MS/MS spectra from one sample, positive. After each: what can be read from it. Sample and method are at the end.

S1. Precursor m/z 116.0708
large (>30%)	70.066 [C4H8N+ pyrrolinium (proline/pyrrolidine immonium)]
medium (5-30%)	116.071 [C5H10NO2+ (precursor)]
small (<5%)	88.076 80.946
Assignment: [M+H]+ of C5H9NO2, probably Proline, O=C(O)C1CCCN1. Class: Carboxylic acids and derivatives. Confidence 0.75. tR 269 s.
Chance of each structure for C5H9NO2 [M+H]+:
  Proline, O=C(O)C1CCCN1 0.75
  none of these 0.25

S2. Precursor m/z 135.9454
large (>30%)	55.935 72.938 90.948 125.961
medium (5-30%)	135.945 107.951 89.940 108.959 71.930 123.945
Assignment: Reads as inorganic or metal-containing ion. Confidence 0.80. tR 271 s.

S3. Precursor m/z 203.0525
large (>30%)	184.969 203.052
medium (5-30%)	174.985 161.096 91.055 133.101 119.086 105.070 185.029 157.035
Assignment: Probably not a sample metabolite as such: calcium adduct ion, CaC6H15N2OS+. Confidence 0.51. tR 271 s.

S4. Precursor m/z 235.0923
large (>30%)	102.055 [C4H8NO2+] 235.092 [C8H15N2O6+ (precursor)] 56.050 [C3H6N+]
medium (5-30%)	160.060 [C6H10NO4+ (C2H5NO2 lost)] 132.066 [C5H10NO3+] 189.087 [C7H13N2O4+ (CH2O2 lost)] 217.082 [C8H13N2O5+ (H2O lost)] 57.071 [C4H9+] 81.070 [C6H9+] 67.055 [C5H7+]
Assignment: Tentatively Ethylenediaminetriacetic acid, O=C(O)CNCCN(CC(=O)O)CC(=O)O (C8H14N2O6, [M+H]+). Class: Carboxylic acids and derivatives. Confidence 0.69. tR 271 s.
Chance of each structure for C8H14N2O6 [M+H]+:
  Ethylenediaminetriacetic acid, O=C(O)CNCCN(CC(=O)O)CC(=O)O 0.69
  none of these 0.31

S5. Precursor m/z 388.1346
large (>30%)	152.070 [C8H10NO2+]
medium (5-30%)	110.060 [C6H8NO+] 328.102
small (<5%)	85.029 141.018 296.070
Assignment: Ion formula probably C15H22N3O9+. Confidence 0.66. tR 272 s.

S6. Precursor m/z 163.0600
large (>30%)	55.935 117.055 [C5H9O3+ (CH2O2 lost)] 99.044 [C5H7O2+ (CH2O2 + H2O lost)] 90.948 69.034 [C4H5O+ (C2H6O4 lost)] 83.013 [C4H3O2+ (C2H8O3 lost)] 123.945 83.050 [C5H7O+ (CH4O4 lost)] 85.029 [C4H5O2+ (C2H6O3 lost)]
medium (5-30%)	153.956
Assignment: Ion formula C6H11O5+; adduct and structure open. Confidence 1.00. tR 273 s.

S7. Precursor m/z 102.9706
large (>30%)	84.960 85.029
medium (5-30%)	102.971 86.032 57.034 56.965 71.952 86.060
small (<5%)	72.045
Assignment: Mass differences fit H2O to 84.960, CH2O2 to 56.965. tR 274 s.

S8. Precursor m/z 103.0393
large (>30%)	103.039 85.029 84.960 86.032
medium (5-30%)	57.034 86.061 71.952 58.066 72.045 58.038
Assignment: Ion formula probably C4H7O3+. tR 276 s.

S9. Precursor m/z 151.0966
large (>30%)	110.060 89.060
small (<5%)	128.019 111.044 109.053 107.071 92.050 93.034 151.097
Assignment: Ion formula C6H15O4+; adduct and structure open. Some main peaks are unassigned, so the spectrum may be mixed. tR 277 s.

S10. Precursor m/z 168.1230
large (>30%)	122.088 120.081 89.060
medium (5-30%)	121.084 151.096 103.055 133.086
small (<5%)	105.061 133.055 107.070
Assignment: Ion formula C6H18NO4+; adduct and structure open. A better scan would help confirm this. Some main peaks are unassigned, so the spectrum may be mixed. tR 277 s.

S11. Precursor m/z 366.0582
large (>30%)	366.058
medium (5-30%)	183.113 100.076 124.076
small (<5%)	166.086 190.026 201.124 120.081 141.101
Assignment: Ion formula probably C14H17KNO8+. Another ion of the same compound would help confirm this. tR 277 s.

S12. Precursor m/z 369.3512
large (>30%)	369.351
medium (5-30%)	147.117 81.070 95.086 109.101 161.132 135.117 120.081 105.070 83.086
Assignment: Small ions: 135.117 C10H15+, 120.081 C8H10N+, 109.101 C8H13+, 105.070 C8H9+, 95.086 C7H11+, 83.086 C6H11+, 81.070 C6H9+. Possible markers: 120.081 (phenylalanine immonium). tR 277 s.

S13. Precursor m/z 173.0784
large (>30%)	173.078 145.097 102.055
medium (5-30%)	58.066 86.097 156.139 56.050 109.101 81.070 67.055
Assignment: Small ions: 102.055 C4H8NO2+. tR 278 s.

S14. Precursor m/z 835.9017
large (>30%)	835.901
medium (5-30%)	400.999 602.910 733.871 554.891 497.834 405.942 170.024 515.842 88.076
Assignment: Small ions: 88.076 C4H10NO+. tR 278 s.

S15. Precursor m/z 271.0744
large (>30%)	140.016 [C6H6NOS+] 182.027 [C8H8NO2S+ (C3H7NO2 lost)]
medium (5-30%)	208.042 [C10H10NO2S+ (CH5NO2 lost)] 271.074 [C11H15N2O4S+ (precursor)] 166.032 [C8H8NOS+] 225.069 254.047
Assignment: [M+H]+ of C11H14N2O4S, probably 3-(Cystein-S-yl)paracetamol, CC(=O)Nc1ccc(O)c(SCC(N)C(=O)O)c1. Class: Carboxylic acids and derivatives. Confidence 0.75. tR 280 s.
Chance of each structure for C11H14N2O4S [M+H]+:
  3-(Cystein-S-yl)paracetamol, CC(=O)Nc1ccc(O)c(SCC(N)C(=O)O)c1 0.75
  CC(=O)Nc1ccc(O)cc1SCC(N)C(=O)O 0.04
  none of these 0.21

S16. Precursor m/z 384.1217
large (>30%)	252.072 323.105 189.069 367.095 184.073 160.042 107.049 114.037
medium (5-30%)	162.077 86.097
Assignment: Small ions: 107.049 C7H7O+, 86.097 C5H12N+. tR 280 s.

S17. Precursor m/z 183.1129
large (>30%)	70.066 [C4H8N+] 116.071 [C5H10NO2+ (C4H5N lost)] 113.964 131.974 72.938 120.081 [C8H10N+ (CH5NO2 lost)]
medium (5-30%)	159.969 124.076 [C7H10NO+ (C2H5NO lost)] 183.113 [C9H15N2O2+ (precursor)] 90.948
Assignment: [M+H]+ of C9H14N2O2, probably 2-amino-5-pyrrol-1-ylpentanoic acid, NC(CCCn1cccc1)C(=O)O. Confidence 0.74. tR 281 s.
Chance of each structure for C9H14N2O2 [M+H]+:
  2-amino-5-pyrrol-1-ylpentanoic acid, NC(CCCn1cccc1)C(=O)O 0.74
  none of these 0.26

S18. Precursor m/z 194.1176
large (>30%)	194.117 [C11H16NO2+ (precursor)] 135.044 [C8H7O2+ (C3H9N lost)]
medium (5-30%)	58.066 [C3H8N+] 107.049 [C7H7O+ (C4H9NO lost)]
small (<5%)	94.066 [C6H8N+] 171.026 170.973 60.082 141.970
Assignment: Tentatively (4-carboxyphenyl)methyl-trimethylazanium, C[N+](C)(C)Cc1ccc(C(=O)O)cc1 (C11H16NO2, [M]+). Confidence 0.56. tR 281 s.
Chance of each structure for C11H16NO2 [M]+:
  (4-carboxyphenyl)methyl-trimethylazanium, C[N+](C)(C)Cc1ccc(C(=O)O)cc1 0.56
  (3-carboxyphenyl)methyl-trimethylazanium, C[N+](C)(C)Cc1cccc(C(=O)O)c1 0.06
  none of these 0.38

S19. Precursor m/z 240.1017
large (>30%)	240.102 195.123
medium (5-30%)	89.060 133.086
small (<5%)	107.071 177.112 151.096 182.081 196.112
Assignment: Ion formula probably C15H14NO2+. The call may need more than this one scan. tR 282 s.

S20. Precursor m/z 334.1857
large (>30%)	334.186 [C15H28NO7+ (precursor)] 85.029 [C4H5O2+]
medium (5-30%)	137.060 [C8H9O2+] 60.082 [C3H10N+] 109.065 [C7H9O+] 113.060 [C6H9O2+] 67.055 [C5H7+]
small (<5%)	81.070 [C6H9+] 144.102 [C7H14NO2+] 145.050 [C6H9O4+]
Assignment: A weak lead: CAR 8:1;O3, C15H27NO7, [M+H]+. Confidence 0.65. tR 283 s.

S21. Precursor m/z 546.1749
large (>30%)	546.174 [C22H32N3O11S+ (precursor)]
medium (5-30%)	160.042 [C6H10NO2S+] 114.037 [C5H8NS+] 349.085 529.149 107.050 [C7H7O+] 189.069 134.060 [C8H8NO+] 384.121 217.060
Assignment: C22H32N3O11S+; most likely C22H31N3O11S as [M+H]+. No structure assigned. Confidence 0.89. tR 283 s.

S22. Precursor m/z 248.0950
large (>30%)	168.065 [C8H10NO3+ (C2H8OS lost)] 231.068 [C10H15O4S+ (NH3 lost)] 107.049 [C7H7O+] 126.055 108.045
medium (5-30%)	171.065 [C8H11O4+ (C2H7NS lost)] 135.044 [C8H7O2+] 79.055 [C6H7+] 83.050 [C5H7O+] 248.094 [C10H18NO4S+ (precursor)]
Assignment: Ion formula C10H18NO4S+; adduct and structure open. A better scan would help confirm this. Confidence 0.98. tR 284 s.

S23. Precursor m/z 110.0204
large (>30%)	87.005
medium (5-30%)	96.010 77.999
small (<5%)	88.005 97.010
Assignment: Probably not a sample metabolite as such: magnesium adduct ion, MgC2H4N3O+. Confidence 0.92. tR 285 s.

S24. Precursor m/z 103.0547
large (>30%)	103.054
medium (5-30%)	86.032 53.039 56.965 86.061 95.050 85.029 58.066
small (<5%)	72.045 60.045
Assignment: No annotation. tR 286 s.

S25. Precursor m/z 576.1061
large (>30%)	576.106 [C20H26N5O11S2+ (precursor)] 532.116 126.012 [C4H4N3S+] 85.011 [C4H5S+] 370.063 125.004 [C4H3N3S+•] 514.106 [C19H24N5O8S2+ (CH2O3 lost)] 414.052
medium (5-30%)	113.030 201.044
Assignment: C20H26N5O11S2+; most likely C20H25N5O11S2 as [M+H]+. No structure assigned. Confidence 0.92. tR 286 s.

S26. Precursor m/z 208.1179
large (>30%)	131.049 103.055 107.049 [C7H7O+] 106.087 [C4H12NO2+] 60.082 [C3H10N+] 149.060
medium (5-30%)	132.065 [C5H10NO3+ (C3H8O2 lost)] 88.076 [C4H10NO+] 58.066 [C3H8N+] 79.055 [C6H7+]
Assignment: Ion formula probably C8H18NO5+. Confidence 0.68. tR 286 s.
Chance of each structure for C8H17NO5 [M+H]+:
  O=C(OCCCO)N(CCO)CCO (in silico) 0.15
  none of these 0.85

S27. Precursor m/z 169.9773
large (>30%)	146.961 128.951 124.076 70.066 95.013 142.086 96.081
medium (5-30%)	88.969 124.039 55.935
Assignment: Probably not a sample metabolite as such: iron adduct ion, FeC4H6N2O2+. Confidence 0.83. tR 286 s.

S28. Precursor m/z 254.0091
large (>30%)	174.052 [C8H9NNaO2+ (SO3 lost)] 254.009 [C8H9NNaO5S+ (precursor)]
medium (5-30%)	208.096 88.040 [C3H6NO2+] 237.075 208.132 123.044 [C7H7O2+] 191.070
small (<5%)	156.011 195.065
Assignment: [M+Na]+ of C8H9NO5S, probably Paracetamol sulfate, CC(=O)Nc1ccc(OS(=O)(=O)O)cc1. Class: Organic sulfuric acids and derivatives. Confidence 0.83. tR 287 s.
Chance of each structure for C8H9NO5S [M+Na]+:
  Paracetamol sulfate, CC(=O)Nc1ccc(OS(=O)(=O)O)cc1 0.83
  none of these 0.17

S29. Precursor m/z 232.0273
large (>30%)	152.071 [C8H10NO2+ (SO3 lost)] 110.060 [C6H8NO+]
medium (5-30%)	232.027 [C8H10NO5S+ (precursor)] 85.029 [C4H5O2+]
Assignment: [M+H]+ of C8H9NO5S, probably Paracetamol sulfate, CC(=O)Nc1ccc(OS(=O)(=O)O)cc1. Class: Organic sulfuric acids and derivatives. Confidence 0.89. tR 288 s.
Chance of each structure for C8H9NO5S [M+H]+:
  Paracetamol sulfate, CC(=O)Nc1ccc(OS(=O)(=O)O)cc1 0.89
  none of these 0.11

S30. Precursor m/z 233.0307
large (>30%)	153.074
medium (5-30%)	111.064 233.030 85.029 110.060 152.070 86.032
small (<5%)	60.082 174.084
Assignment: Ion formula C8H10NO5S+; adduct and structure open. The selected precursor is its M+1 isotope peak. tR 288 s.

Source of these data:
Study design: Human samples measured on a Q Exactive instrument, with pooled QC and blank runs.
Run details: run type: pooled QC; method: Q Exactive
Project: data grenoble-08-06-2020-blabla
